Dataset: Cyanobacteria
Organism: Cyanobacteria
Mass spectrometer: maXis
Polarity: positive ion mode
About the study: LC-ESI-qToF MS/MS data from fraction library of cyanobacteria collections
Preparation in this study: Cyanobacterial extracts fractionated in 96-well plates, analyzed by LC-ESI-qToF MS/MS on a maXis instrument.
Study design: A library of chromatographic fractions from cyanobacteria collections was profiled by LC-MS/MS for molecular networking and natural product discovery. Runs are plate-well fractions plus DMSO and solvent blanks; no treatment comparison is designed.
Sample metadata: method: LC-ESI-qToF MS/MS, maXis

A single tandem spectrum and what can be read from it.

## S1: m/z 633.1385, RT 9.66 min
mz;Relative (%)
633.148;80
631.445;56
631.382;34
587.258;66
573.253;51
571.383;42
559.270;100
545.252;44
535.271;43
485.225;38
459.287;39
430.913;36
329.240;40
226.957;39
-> Ion formula probably C27H30NaO16+. This scan alone may not settle the call. Much of the strong signal is not assigned to this ion.
